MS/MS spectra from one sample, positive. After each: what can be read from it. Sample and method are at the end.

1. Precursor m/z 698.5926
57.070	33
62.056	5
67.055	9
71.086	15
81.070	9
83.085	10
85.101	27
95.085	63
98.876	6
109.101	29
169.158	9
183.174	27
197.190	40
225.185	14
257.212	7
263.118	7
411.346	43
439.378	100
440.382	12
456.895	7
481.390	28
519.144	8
Best ion formula, uncertain: C41H80NO7+. Eluted at 10.8 min.
Fragment ions: m/z 57.070 C4H9+ | m/z 67.055 C5H7+ | m/z 71.086 C5H11+ | m/z 81.070 C6H9+ | m/z 83.085 C6H11+ | m/z 85.101 C6H13+ | m/z 95.085 C7H11+ | m/z 109.101 C8H13+ | m/z 169.158 C11H21O+ | m/z 183.174 C12H23O+ | m/z 197.190 C13H25O+ | m/z 225.185 C14H25O2+ | m/z 257.212 C15H29O3+ | m/z 411.346 C25H47O4+ | m/z 439.378 C27H51O4+ | m/z 481.390 C29H53O5+

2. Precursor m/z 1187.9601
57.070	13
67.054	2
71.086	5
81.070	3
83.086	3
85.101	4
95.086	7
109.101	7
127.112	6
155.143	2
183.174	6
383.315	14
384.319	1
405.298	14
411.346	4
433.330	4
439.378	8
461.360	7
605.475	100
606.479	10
Best ion formula, uncertain: C70H132NaO12+. Much of the strong signal is not assigned to this ion. Eluted at 10.5 min.

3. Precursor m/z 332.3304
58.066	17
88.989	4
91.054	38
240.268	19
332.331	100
Likely Benzyl-dimethyl-tetradecylammonium, CCCCCCCCCCCCCC[N+](C)(C)Cc1ccccc1 or a close isomer (C23H42N, [M]+). Class: Benzene and substituted derivatives. Confidence 0.75. Eluted at 10.4 min.
Candidates for C23H42N [M]+, with the chance of each: 0.75 Benzyl-dimethyl-tetradecylammonium, CCCCCCCCCCCCCC[N+](C)(C)Cc1ccccc1 | 0.25 none of these
Fragment ions: m/z 58.066 C3H8N+ | m/z 91.054 C7H7+ | m/z 240.268 C16H34N+ (C7H8 lost) | m/z 332.331 precursor

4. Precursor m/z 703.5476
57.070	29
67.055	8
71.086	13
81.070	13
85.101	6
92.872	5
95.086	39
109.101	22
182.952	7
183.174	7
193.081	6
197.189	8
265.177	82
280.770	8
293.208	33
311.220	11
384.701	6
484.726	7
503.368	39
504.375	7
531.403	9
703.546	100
Best ion formula, uncertain: C41H76NaO7+. Eluted at 10.8 min.
Fragment ions: m/z 57.070 C4H9+ | m/z 67.055 C5H7+ | m/z 71.086 C5H11+ | m/z 81.070 C6H9+ | m/z 85.101 C6H13+ | m/z 95.086 C7H11+ | m/z 109.101 C8H13+ | m/z 183.174 C12H23O+ | m/z 265.177 C14H26NaO3+ | m/z 293.208 C16H30NaO3+ | m/z 503.368 C29H52NaO5+ | m/z 531.403 C31H56NaO5+ | m/z 703.546 precursor

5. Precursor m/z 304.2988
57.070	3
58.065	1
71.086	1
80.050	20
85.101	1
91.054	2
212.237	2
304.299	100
[M]+ of C21H38N; a weak lead is Benzododecinium, CCCCCCCCCCCC[N+](C)(C)Cc1ccccc1 or something close to it. Confidence 0.70. Eluted at 10.9 min.
Candidates for C21H38N [M]+, with the chance of each: 0.39 Benzododecinium, CCCCCCCCCCCC[N+](C)(C)Cc1ccccc1 | 0.06 Cetylpyridinium, CCCCCCCCCCCCCCCC[n+]1ccccc1 | 0.55 none of these
Fragment ions: m/z 57.070 C4H9+ | m/z 58.065 C3H8N+ | m/z 80.050 C5H6N+ | m/z 91.054 C7H7+ | m/z 212.237 C14H30N+ (C7H8 lost) | m/z 304.299 precursor

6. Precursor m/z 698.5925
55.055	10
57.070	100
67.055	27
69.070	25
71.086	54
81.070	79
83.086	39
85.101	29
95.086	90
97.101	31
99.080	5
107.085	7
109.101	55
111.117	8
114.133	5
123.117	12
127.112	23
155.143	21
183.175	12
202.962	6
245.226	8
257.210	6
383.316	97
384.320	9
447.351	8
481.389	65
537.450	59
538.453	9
Best ion formula, uncertain: C41H80NO7+. Eluted at 10.5 min.
Fragment ions: m/z 55.055 C4H7+ | m/z 57.070 C4H9+ | m/z 67.055 C5H7+ | m/z 69.070 C5H9+ | m/z 71.086 C5H11+ | m/z 81.070 C6H9+ | m/z 83.086 C6H11+ | m/z 85.101 C6H13+ | m/z 95.086 C7H11+ | m/z 97.101 C7H13+ | m/z 99.080 C6H11O+ | m/z 107.085 C8H11+ | m/z 109.101 C8H13+ | m/z 111.117 C8H15+ | m/z 123.117 C9H15+ | m/z 127.112 C8H15O+ | m/z 155.143 C10H19O+ | m/z 183.175 C12H23O+ | m/z 245.226 C18H29+ | m/z 257.210 C15H29O3+ | m/z 383.316 C23H43O4+ | m/z 481.389 C29H53O5+ | m/z 537.450 C33H61O5+

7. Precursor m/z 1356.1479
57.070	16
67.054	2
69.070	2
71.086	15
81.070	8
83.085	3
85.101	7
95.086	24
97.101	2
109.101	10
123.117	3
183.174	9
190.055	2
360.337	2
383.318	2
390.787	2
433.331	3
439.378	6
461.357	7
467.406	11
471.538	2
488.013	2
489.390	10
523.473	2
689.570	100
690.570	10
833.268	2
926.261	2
Composition C82H156NaO12+; not identified further. Another ion of the same compound would help confirm this. Much of the strong signal is not assigned to this ion. Eluted at 11.1 min.

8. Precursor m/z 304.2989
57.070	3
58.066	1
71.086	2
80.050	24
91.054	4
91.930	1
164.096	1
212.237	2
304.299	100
[M]+ of C21H38N; a weak lead is Benzododecinium, CCCCCCCCCCCC[N+](C)(C)Cc1ccccc1 or something close to it. Confidence 0.69. Eluted at 10.5 min.
Candidates for C21H38N [M]+, with the chance of each: 0.39 Benzododecinium, CCCCCCCCCCCC[N+](C)(C)Cc1ccccc1 | 0.06 Cetylpyridinium, CCCCCCCCCCCCCCCC[n+]1ccccc1 | 0.55 none of these
Fragment ions: m/z 57.070 C4H9+ | m/z 71.086 C5H11+ | m/z 80.050 C5H6N+ | m/z 91.054 C7H7+ | m/z 212.237 C14H30N+ (C7H8 lost) | m/z 304.299 precursor

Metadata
Source given for the study: Homo sapiens
MS platform: Q Exactive
Preparation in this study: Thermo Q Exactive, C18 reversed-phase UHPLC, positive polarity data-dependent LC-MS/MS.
Product: Abbot Pro Advance
Material: baby formula
Method: C18 RP-UHPLC, positive mode, Q Exactive
Data set: FOOD Project - Baby Formula
